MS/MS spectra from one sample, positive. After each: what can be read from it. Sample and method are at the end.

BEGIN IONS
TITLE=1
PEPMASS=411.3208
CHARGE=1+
67.054 33 C5H7+
81.070 42 C6H9+
95.085 38 C7H11+
100.112 28 C6H14N+
109.101 15 C8H13+
154.123 18 C9H16NO+
293.247 14 C19H33O2+
310.274 41 C19H36NO2+
352.284 100 C21H38NO3+
411.321 26 C23H43N2O4+ (precursor)
END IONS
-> C23H43N2O4+; most likely C23H42N2O4 as [M+H]+. No structure assigned. Retention 565 s.

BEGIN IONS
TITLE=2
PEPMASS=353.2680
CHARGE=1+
67.054 82 C5H7+
79.054 42 C6H7+
81.070 100 C6H9+
93.070 45 C7H9+
95.085 78 C7H11+
107.085 37 C8H11+
109.101 34 C8H13+
135.117 30 C10H15+
261.221 85 C18H29O+
353.267 36 C21H37O4+ (precursor)
END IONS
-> A weak lead: MG 18:3, C21H36O4, [M+H]+. Retention 481 s.

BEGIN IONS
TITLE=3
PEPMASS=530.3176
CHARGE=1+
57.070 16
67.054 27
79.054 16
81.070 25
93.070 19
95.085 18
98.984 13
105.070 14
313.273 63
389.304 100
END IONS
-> Low-mass fragments fit 105.070 C8H9+, 95.085 C7H11+, 93.070 C7H9+, 81.070 C6H9+, 79.054 C6H7+, 67.054 C5H7+, 57.070 C4H9+. No confident formula. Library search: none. Retention 465 s.

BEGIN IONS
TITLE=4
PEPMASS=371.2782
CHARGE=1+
55.054 35 C4H7+
67.054 66 C5H7+
69.070 42 C5H9+
71.085 66 C5H11+
81.070 82 C6H9+
95.085 60 C7H11+
99.080 56 C6H11O+
147.116 37 C11H15+
279.231 82 C18H31O2+
353.268 100 C21H37O4+
END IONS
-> C21H39O5+; most likely C21H38O5 as [M+H]+. No structure assigned. Retention 452 s.

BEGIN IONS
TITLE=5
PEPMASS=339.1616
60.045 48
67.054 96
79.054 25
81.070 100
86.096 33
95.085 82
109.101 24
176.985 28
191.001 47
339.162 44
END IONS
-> Low-mass fragments fit 109.101 C8H13+, 95.085 C7H11+, 86.096 C5H12N+, 81.070 C6H9+, 79.054 C6H7+, 67.054 C5H7+, 60.045 C2H6NO+. Possible markers: 86.096 (leucine or isoleucine immonium). No confident formula. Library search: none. Retention 523 s.

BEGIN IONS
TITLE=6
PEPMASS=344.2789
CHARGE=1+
55.054 65 C4H7+
71.085 84 C5H11+
83.085 47 C6H11+
97.101 100 C7H13+
99.080 66 C6H11O+
107.085 48 C8H11+
125.096 99 C8H13O+
203.127 79 C10H19O4+
277.216 66 C18H29O2+
309.243 50 C19H33O3+
END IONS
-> C19H38NO4+; most likely C19H34O4 as [M+NH4]+. No structure assigned. Likely class: Fatty Acyls. Retention 565 s.

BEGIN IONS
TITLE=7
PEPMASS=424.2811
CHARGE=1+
55.054 8 C4H7+
57.070 6 C4H9+
69.070 7 C5H9+
84.081 28 C5H10N+
95.085 7 C7H11+
155.010 10 C3H8O5P+
252.268 100 C17H34N+
270.278 53 C17H36NO+
406.269 34
424.281 65 C20H43NO6P+ (precursor)
END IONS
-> C20H43NO6P+; most likely C20H42NO6P as [M+H]+. No structure assigned. Likely class: Glycerophospholipids. Retention 451 s.

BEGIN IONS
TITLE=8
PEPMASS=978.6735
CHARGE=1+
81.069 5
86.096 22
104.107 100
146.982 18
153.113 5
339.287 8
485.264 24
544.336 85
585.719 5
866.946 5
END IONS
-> Low-mass fragments fit 104.107 C5H14NO+, 86.096 C5H12N+. Possible markers: 104.107 (choline), 86.096 (leucine or isoleucine immonium). No confident formula. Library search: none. Retention 470 s.

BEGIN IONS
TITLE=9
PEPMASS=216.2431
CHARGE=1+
72.081 13 C4H10N+
92.900 13
100.112 100 C6H14N+
117.139 9 C6H17N2+
128.143 18 C8H18N+
142.122 14
151.939 35
171.185 13 C10H23N2+
174.955 9
216.243 27 C12H30N3+ (precursor)
END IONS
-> [2M+NH4]+ of C6H13N, probably Cyclohexylamine, NC1CCCCC1. This ion alone may not settle the call. Retention 564 s.

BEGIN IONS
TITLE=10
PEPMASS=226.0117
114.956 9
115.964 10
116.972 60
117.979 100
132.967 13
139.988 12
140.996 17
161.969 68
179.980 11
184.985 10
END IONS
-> Reads as inorganic or metal-containing ion. Retention 595 s.

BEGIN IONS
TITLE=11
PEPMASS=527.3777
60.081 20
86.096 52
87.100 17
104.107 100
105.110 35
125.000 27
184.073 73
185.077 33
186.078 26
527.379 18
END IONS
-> Low-mass fragments fit 104.107 C5H14NO+, 86.096 C5H12N+, 60.081 C3H10N+. Possible markers: 104.107 (choline). No confident formula. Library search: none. Retention 497 s.

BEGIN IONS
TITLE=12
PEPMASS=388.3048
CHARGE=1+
55.054 43 C4H7+
67.054 97 C5H7+
69.070 43 C5H9+
79.054 43 C6H7+
81.070 95 C6H9+
93.070 45 C7H9+
95.085 72 C7H11+
109.101 46 C8H13+
279.231 63 C18H31O2+
353.268 100 C21H37O4+
END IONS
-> C21H42NO5+; most likely C21H38O5 as [M+NH4]+. No structure assigned. Retention 451 s.

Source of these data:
Species: Mus musculus
Acquired on: Q Exactive
Material: cecum
Genotype: Baat knockout
Extract: 70% methanol
Project: BAAT knockout mouse metabolome
MassIVE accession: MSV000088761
